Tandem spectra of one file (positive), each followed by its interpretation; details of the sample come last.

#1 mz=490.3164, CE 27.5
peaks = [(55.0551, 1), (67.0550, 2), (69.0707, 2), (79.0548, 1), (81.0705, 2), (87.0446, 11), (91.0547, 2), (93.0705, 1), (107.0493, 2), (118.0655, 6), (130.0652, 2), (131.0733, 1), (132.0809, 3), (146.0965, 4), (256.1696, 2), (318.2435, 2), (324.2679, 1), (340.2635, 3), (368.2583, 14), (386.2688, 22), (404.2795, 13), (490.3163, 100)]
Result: Low-mass fragments fit 146.0965 C10H12N+, 132.0809 C9H10N+, 130.0652 C9H8N+, 118.0655 C8H8N+, 107.0493 C7H7O+, 93.0705 C7H9+, 91.0547 C7H7+, 87.0446 C4H7O2+, 81.0705 C6H9+, 79.0548 C6H7+. Formula: undetermined. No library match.

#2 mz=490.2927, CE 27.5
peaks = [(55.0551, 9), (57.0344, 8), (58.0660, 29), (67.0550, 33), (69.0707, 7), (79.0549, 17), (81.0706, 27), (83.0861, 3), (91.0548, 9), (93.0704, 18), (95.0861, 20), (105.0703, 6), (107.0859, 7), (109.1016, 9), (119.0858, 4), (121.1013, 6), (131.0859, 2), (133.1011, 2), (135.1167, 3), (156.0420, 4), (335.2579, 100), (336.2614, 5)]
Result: Likely formula C24H44NO7P ([M+H]+, ion C24H45NO7P+). Class: Glycerophospholipids.
Ranked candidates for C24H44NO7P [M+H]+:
- CCC=CCC=CCC=CCCCCCCCC(=O)OCC(O)COP(=O)(O)OCCNC (in silico) (0.11)
- CCC=CCC=CCC=CCCCCCCCC(=O)OC(CO)COP(=O)(O)OCCNC (in silico) (0.05)
- something else (0.84)
Fragment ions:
- m/z 55.0551 C4H7+
- m/z 57.0344 C3H5O+
- m/z 58.0660 C3H8N+
- m/z 67.0550 C5H7+
- m/z 69.0707 C5H9+
- m/z 79.0549 C6H7+
- m/z 81.0706 C6H9+
- m/z 91.0548 C7H7+
- m/z 93.0704 C7H9+
- m/z 95.0861 C7H11+
- m/z 105.0703 C8H9+
- m/z 107.0859 C8H11+
- m/z 109.1016 C8H13+
- m/z 119.0858 C9H11+
- m/z 121.1013 C9H13+
- m/z 156.0420 C3H11NO4P+
- m/z 335.2579 C21H35O3+ loss of C3H10NO4P

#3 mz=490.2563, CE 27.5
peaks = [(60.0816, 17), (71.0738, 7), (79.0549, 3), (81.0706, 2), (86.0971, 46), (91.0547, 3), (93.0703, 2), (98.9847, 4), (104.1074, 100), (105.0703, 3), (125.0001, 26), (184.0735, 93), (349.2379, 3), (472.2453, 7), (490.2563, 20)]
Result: Formula candidates: C23H41NO8P+ (score 0.87, explains 74%). The first would be C23H40NO8P as [M+H]+. Assuming C23H41NO8P+: assigned ions: 184.0735 C5H15NO4P+, 125.0001 C2H6O4P+, 104.1074 C5H14NO+, 98.9847 H4O4P+, 86.0971 C5H12N+, 60.0816 C3H10N+. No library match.

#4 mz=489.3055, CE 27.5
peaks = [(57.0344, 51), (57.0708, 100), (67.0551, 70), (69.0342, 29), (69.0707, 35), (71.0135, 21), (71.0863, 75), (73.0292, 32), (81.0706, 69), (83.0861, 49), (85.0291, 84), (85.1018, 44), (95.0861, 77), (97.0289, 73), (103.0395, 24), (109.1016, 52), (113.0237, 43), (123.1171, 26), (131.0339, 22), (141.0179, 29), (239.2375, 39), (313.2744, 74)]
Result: Best ion formula, uncertain: C25H45O9+.
Fragment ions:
- m/z 57.0344 C3H5O+
- m/z 57.0708 C4H9+
- m/z 67.0551 C5H7+
- m/z 69.0342 C4H5O+
- m/z 69.0707 C5H9+
- m/z 71.0135 C3H3O2+
- m/z 71.0863 C5H11+
- m/z 73.0292 C3H5O2+
- m/z 81.0706 C6H9+
- m/z 83.0861 C6H11+
- m/z 85.0291 C4H5O2+
- m/z 85.1018 C6H13+
- m/z 95.0861 C7H11+
- m/z 97.0289 C5H5O2+
- m/z 103.0395 C4H7O3+
- m/z 109.1016 C8H13+
- m/z 113.0237 C5H5O3+
- m/z 123.1171 C9H15+
- m/z 131.0339 C5H7O4+
- m/z 141.0179 C6H5O4+
- m/z 239.2375 C16H31O+
- m/z 313.2744 C19H37O3+ loss of C6H8O6

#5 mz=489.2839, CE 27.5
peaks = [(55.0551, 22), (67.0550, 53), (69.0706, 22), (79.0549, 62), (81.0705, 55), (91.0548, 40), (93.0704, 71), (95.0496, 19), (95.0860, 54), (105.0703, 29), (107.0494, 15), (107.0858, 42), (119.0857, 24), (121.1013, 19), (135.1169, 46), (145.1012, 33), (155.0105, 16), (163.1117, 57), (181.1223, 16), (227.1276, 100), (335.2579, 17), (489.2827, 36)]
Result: Best ion formula, uncertain: C28H41O7+.
Fragment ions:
- m/z 55.0551 C4H7+
- m/z 67.0550 C5H7+
- m/z 69.0706 C5H9+
- m/z 79.0549 C6H7+
- m/z 81.0705 C6H9+
- m/z 91.0548 C7H7+
- m/z 93.0704 C7H9+
- m/z 95.0496 C6H7O+
- m/z 95.0860 C7H11+
- m/z 105.0703 C8H9+
- m/z 107.0494 C7H7O+
- m/z 107.0858 C8H11+
- m/z 119.0857 C9H11+
- m/z 121.1013 C9H13+
- m/z 135.1169 C10H15+
- m/z 145.1012 C11H13+
- m/z 163.1117 C11H15O+
- m/z 181.1223 C11H17O2+
- m/z 227.1276 C12H19O4+
- m/z 335.2579 C21H35O3+ loss of C7H6O4
- m/z 489.2827 C28H41O7+ precursor

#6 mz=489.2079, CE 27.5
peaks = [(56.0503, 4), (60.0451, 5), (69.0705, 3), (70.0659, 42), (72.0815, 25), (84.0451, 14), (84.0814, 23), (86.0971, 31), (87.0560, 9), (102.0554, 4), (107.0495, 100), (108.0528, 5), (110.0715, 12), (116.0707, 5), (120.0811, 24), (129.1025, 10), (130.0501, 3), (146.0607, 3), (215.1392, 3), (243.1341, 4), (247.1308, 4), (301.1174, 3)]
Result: Low-mass fragments fit 129.1025 C6H13N2O+, 120.0811 C8H10N+, 116.0707 C5H10NO2+, 110.0715 C5H8N3+, 107.0495 C7H7O+, 87.0560 C3H7N2O+, 86.0971 C5H12N+, 84.0814 C5H10N+, 84.0451 C4H6NO+. Commonly read as 120.0811 (phenylalanine immonium), 84.0814 (lysine or pipecolate immonium), though other structures fit. Formula: undetermined. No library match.

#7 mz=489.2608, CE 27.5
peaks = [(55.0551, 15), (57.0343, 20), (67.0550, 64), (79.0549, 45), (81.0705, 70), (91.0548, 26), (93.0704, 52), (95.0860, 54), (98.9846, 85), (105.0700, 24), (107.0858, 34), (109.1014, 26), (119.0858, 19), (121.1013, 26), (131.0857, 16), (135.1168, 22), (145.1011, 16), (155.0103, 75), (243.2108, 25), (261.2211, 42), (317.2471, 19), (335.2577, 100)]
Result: Best ion formula, uncertain: C24H42O8P+.
Fragment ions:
- m/z 55.0551 C4H7+
- m/z 57.0343 C3H5O+
- m/z 67.0550 C5H7+
- m/z 79.0549 C6H7+
- m/z 81.0705 C6H9+
- m/z 91.0548 C7H7+
- m/z 93.0704 C7H9+
- m/z 95.0860 C7H11+
- m/z 98.9846 H4O4P+
- m/z 105.0700 C8H9+
- m/z 107.0858 C8H11+
- m/z 109.1014 C8H13+
- m/z 119.0858 C9H11+
- m/z 121.1013 C9H13+
- m/z 131.0857 C10H11+
- m/z 135.1168 C10H15+
- m/z 145.1011 C11H13+
- m/z 155.0103 C3H8O5P+
- m/z 243.2108 C18H27+
- m/z 261.2211 C18H29O+

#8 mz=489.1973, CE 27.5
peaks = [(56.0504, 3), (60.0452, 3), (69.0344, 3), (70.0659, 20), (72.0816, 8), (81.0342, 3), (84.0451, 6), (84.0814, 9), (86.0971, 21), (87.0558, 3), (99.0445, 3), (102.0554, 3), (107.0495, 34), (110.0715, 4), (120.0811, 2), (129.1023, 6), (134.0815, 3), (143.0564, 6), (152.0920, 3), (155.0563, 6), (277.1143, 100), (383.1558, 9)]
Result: Low-mass fragments fit 129.1023 C6H13N2O+, 107.0495 C7H7O+, 86.0971 C5H12N+, 84.0814 C5H10N+, 84.0451 C4H6NO+. Formula: undetermined. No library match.

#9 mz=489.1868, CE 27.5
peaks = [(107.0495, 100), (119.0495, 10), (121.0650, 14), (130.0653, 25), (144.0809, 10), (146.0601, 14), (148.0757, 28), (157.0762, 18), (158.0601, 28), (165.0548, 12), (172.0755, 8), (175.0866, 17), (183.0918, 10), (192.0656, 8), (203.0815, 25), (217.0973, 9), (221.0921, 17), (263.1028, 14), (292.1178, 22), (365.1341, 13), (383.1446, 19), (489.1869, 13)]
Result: Likely formula C24H28N2O9 ([M+H]+, ion C24H29N2O9+).
Fragment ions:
- m/z 107.0495 C7H7O+
- m/z 119.0495 C8H7O+
- m/z 121.0650 C8H9O+
- m/z 130.0653 C9H8N+
- m/z 144.0809 C10H10N+
- m/z 146.0601 C9H8NO+
- m/z 148.0757 C9H10NO+
- m/z 157.0762 C10H9N2+
- m/z 158.0601 C10H8NO+
- m/z 165.0548 C9H9O3+
- m/z 172.0755 C11H10NO+
- m/z 175.0866 C10H11N2O+
- m/z 183.0918 C12H11N2+
- m/z 192.0656 C10H10NO3+
- m/z 203.0815 C11H11N2O2+
- m/z 217.0973 C12H13N2O2+
- m/z 221.0921 C11H13N2O3+
- m/z 263.1028 C13H15N2O4+
- m/z 292.1178 C15H18NO5+ loss of C9H11NO4
- m/z 489.1869 C24H29N2O9+ precursor

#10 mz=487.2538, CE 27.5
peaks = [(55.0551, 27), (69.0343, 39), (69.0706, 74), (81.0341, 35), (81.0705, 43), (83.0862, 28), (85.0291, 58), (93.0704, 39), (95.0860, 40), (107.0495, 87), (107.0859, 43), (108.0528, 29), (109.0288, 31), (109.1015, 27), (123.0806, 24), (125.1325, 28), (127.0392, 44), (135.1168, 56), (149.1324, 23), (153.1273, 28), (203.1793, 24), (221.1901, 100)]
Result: Best ion formula, uncertain: C24H39O10+.
Fragment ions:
- m/z 55.0551 C4H7+
- m/z 69.0343 C4H5O+
- m/z 69.0706 C5H9+
- m/z 81.0341 C5H5O+
- m/z 81.0705 C6H9+
- m/z 83.0862 C6H11+
- m/z 85.0291 C4H5O2+
- m/z 93.0704 C7H9+
- m/z 95.0860 C7H11+
- m/z 107.0495 C7H7O+
- m/z 107.0859 C8H11+
- m/z 109.0288 C6H5O2+
- m/z 109.1015 C8H13+
- m/z 123.0806 C8H11O+
- m/z 125.1325 C9H17+
- m/z 127.0392 C6H7O3+
- m/z 135.1168 C10H15+
- m/z 149.1324 C11H17+
- m/z 153.1273 C10H17O+
- m/z 203.1793 C15H23+
- m/z 221.1901 C15H25O+

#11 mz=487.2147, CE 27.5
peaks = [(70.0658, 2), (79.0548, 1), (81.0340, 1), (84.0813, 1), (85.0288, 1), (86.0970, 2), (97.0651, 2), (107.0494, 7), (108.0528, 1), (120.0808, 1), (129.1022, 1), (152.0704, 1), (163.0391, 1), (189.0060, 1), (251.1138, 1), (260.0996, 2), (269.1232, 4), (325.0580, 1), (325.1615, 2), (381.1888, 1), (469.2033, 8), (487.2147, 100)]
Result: Low-mass fragments fit 129.1022 C6H13N2O+, 120.0808 C8H10N+, 107.0494 C7H7O+, 97.0651 C6H9O+, 86.0970 C5H12N+, 85.0288 C4H5O2+, 84.0813 C5H10N+, 81.0340 C5H5O+, 79.0548 C6H7+, 70.0658 C4H8N+. Commonly read as 86.0970 (leucine or isoleucine immonium), 70.0658 (proline immonium), though other structures fit. Formula candidates: C18H35N2O13+ (score 0.23, explains 87%). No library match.

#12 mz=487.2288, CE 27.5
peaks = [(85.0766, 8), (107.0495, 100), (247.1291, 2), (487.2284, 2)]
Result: Formula candidates: C22H35N2O10+ (score 0.61, explains 94%). Assuming C22H35N2O10+: fragment formulas: 107.0495 C7H7O+, 85.0766 C4H9N2+. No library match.

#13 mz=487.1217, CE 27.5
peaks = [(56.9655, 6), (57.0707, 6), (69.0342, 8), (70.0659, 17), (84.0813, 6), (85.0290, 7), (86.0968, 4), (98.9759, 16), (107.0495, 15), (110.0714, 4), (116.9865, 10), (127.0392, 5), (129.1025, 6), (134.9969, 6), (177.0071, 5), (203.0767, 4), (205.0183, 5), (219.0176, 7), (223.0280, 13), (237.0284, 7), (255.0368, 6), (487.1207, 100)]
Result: Low-mass fragments fit 129.1025 C6H13N2O+, 127.0392 C6H7O3+, 110.0714 C5H8N3+, 107.0495 C7H7O+, 86.0968 C5H12N+, 85.0290 C4H5O2+, 84.0813 C5H10N+, 69.0342 C4H5O+. Commonly read as 110.0714 (histidine immonium), 86.0968 (leucine or isoleucine immonium), 84.0813 (lysine or pipecolate immonium), though other structures fit. Formula: undetermined. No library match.

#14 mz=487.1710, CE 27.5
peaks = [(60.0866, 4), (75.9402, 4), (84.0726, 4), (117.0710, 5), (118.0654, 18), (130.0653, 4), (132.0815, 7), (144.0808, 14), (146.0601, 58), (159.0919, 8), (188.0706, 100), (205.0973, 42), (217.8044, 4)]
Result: Formula candidates: C24H27N2O9+ (score 0.80, explains 80%). The first would be C24H26N2O9 as [M+H]+. Assuming C24H27N2O9+: fragments: 205.0973 C11H13N2O2+, 188.0706 C11H10NO2+, 159.0919 C10H11N2+, 146.0601 C9H8NO+, 144.0808 C10H10N+, 132.0815 C9H10N+, 130.0653 C9H8N+, 118.0654 C8H8N+, 117.0710 C9H9+. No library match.

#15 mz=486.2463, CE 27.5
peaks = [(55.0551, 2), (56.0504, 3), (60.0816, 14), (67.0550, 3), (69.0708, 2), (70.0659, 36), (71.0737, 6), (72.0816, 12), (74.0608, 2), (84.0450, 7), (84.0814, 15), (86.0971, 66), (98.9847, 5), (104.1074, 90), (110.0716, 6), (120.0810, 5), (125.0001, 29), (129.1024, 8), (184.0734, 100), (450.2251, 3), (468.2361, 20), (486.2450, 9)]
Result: Losses from the precursor: H2O to 468.2361. Formula candidates: C25H37NNaO7+ (score 0.74, explains 65%). The first would be C25H37NO7 as [M+Na]+. Assuming C25H37NNaO7+: assigned ions: 468.2361 C25H35NNaO6+, 184.0734 C10H11NNaO+, 120.0810 C8H10N+, 104.1074 C5H14NO+, 86.0971 C5H12N+, 84.0814 C5H10N+, 84.0450 C4H6NO+, 72.0816 C4H10N+, 70.0659 C4H8N+, 60.0816 C3H10N+. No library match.

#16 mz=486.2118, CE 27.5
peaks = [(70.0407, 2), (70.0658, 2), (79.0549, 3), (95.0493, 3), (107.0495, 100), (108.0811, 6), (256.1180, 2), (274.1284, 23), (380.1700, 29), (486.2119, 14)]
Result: Low-mass fragments fit 108.0811 C7H10N+, 107.0495 C7H7O+. Formula: undetermined. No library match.

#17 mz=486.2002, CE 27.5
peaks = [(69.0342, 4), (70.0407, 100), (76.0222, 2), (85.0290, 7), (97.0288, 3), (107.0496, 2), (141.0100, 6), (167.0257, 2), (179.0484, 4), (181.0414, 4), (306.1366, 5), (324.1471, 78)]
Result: [M+H]+ of C22H32ClN3O7; a weak lead is CC(C)(COC1OC(CO)C(O)C(O)C1O)C(O)(CCc1ccc(Cl)cc1)Cn1cncn1 or something close to it. Class: Fatty Acyls.
Ranked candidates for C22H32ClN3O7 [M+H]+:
- CC(C)(COC1OC(CO)C(O)C(O)C1O)C(O)(CCc1ccc(Cl)cc1)Cn1cncn1 (0.62)
- CC(C)(CO)C(CCc1ccc(Cl)cc1)(Cn1cncn1)OC1OC(CO)C(O)C(O)C1O (in silico) (0.04)
- something else (0.34)
Fragment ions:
- m/z 85.0290 C4H5O2+
- m/z 141.0100 C7H6ClO+
- m/z 324.1471 C19H20N2O3+•

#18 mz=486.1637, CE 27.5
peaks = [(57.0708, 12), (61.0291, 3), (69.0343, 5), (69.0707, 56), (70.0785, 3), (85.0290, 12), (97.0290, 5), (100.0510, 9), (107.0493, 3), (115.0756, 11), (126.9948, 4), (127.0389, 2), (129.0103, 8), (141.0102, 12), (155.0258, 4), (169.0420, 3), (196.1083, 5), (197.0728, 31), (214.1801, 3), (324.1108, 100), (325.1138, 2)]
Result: Losses from the precursor: C6H10O5 to 324.1108. Low-mass fragments fit 115.0756 C6H11O2+, 100.0510 C3H6N3O+, 97.0290 C5H5O2+, 85.0290 C4H5O2+. Formula: undetermined. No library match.

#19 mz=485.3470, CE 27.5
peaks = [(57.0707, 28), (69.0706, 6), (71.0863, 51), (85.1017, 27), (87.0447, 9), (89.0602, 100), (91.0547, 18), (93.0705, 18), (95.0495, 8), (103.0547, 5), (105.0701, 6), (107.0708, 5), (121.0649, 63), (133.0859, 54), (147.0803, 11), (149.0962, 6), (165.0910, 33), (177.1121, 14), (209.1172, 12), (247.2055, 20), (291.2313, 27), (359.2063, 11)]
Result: [M+H]+ of C27H48O7; a weak lead is CCCCCCCCCc1ccc(OCCOCCOCCOCCOCCOCCO)cc1 or something close to it. Class: Benzene and substituted derivatives.
Ranked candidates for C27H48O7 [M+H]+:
- CCCCCCCCCc1ccc(OCCOCCOCCOCCOCCOCCO)cc1 (0.12)
- CCCCCCC(C)(C)c1ccc(OCCOCCOCCOCCOCCOCCO)cc1 (0.12)
- something else (0.76)
Fragment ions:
- m/z 57.0707 C4H9+
- m/z 69.0706 C5H9+
- m/z 71.0863 C5H11+
- m/z 85.1017 C6H13+
- m/z 87.0447 C4H7O2+
- m/z 91.0547 C7H7+
- m/z 93.0705 C7H9+
- m/z 95.0495 C6H7O+
- m/z 103.0547 C8H7+
- m/z 105.0701 C8H9+
- m/z 107.0708 C4H11O3+
- m/z 121.0649 C8H9O+
- m/z 147.0803 C10H11O+
- m/z 149.0962 C10H13O+
- m/z 165.0910 C10H13O2+
- m/z 209.1172 C12H17O3+
- m/z 247.2055 C17H27O+
- m/z 359.2063 C18H31O7+ loss of C9H18

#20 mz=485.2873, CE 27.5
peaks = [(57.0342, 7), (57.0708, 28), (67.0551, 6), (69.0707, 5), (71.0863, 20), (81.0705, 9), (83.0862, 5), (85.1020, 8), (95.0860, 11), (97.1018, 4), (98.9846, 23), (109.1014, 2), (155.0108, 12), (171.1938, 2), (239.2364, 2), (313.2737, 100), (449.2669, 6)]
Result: Tentatively the lipid LPG 16:0 (C22H45O9P, [M+H]+).
Fragment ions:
- m/z 57.0342 C3H5O+
- m/z 57.0708 C4H9+
- m/z 67.0551 C5H7+
- m/z 69.0707 C5H9+
- m/z 71.0863 C5H11+
- m/z 81.0705 C6H9+
- m/z 83.0862 C6H11+
- m/z 85.1020 C6H13+
- m/z 95.0860 C7H11+
- m/z 98.9846 H4O4P+
- m/z 155.0108 C3H8O5P+
- m/z 313.2737 C19H37O3+ loss of C3H9O6P
- m/z 449.2669 C22H42O7P+ loss of 2 H2O

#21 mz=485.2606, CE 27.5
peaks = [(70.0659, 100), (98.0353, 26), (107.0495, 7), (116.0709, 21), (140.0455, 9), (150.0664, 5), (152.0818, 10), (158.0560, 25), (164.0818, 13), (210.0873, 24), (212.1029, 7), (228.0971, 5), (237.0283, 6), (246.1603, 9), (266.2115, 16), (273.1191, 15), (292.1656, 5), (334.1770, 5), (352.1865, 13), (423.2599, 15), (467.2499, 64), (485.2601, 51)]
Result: Likely formula C22H36N4O8 ([M+H]+, ion C22H37N4O8+). Class: Carboxylic acids and derivatives.
Fragment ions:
- m/z 70.0659 C4H8N+
- m/z 98.0353 C3H4N3O+
- m/z 107.0495 C7H7O+
- m/z 116.0709 C5H10NO2+
- m/z 140.0455 C5H6N3O2+
- m/z 150.0664 C7H8N3O+
- m/z 152.0818 C7H10N3O+
- m/z 158.0560 C5H8N3O3+
- m/z 164.0818 C8H10N3O+
- m/z 210.0873 C9H12N3O3+
- m/z 212.1029 C9H14N3O3+
- m/z 246.1603 C14H20N3O+
- m/z 266.2115 C16H28NO2+
- m/z 273.1191 C10H17N4O5+
- m/z 292.1656 C15H22N3O3+ loss of C7H15NO5
- m/z 334.1770 C17H24N3O4+ loss of C5H13NO4
- m/z 352.1865 C17H26N3O5+ loss of C5H11NO3
- m/z 467.2499 C22H35N4O7+ loss of H2O
- m/z 485.2601 C22H37N4O8+ precursor

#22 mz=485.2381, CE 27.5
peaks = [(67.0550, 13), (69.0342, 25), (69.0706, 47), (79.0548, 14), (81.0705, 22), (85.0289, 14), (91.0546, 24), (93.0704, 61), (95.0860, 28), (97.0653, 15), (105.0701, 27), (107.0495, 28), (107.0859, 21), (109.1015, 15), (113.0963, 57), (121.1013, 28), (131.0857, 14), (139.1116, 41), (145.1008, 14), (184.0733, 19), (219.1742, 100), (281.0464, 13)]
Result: Low-mass fragments fit 131.0857 C10H11+, 121.1013 C9H13+, 113.0963 C7H13O+, 109.1015 C8H13+, 107.0859 C8H11+, 107.0495 C7H7O+, 105.0701 C8H9+, 97.0653 C6H9O+, 95.0860 C7H11+, 93.0704 C7H9+, 91.0546 C7H7+, 85.0289 C4H5O2+, 81.0705 C6H9+, 79.0548 C6H7+, 69.0706 C5H9+. Commonly read as 91.0546 (benzyl or tropylium), though other structures fit. Formula: undetermined. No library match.

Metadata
Source given for the study: Cucurbita moschata
Mass spectrometer: Q Exactive
Data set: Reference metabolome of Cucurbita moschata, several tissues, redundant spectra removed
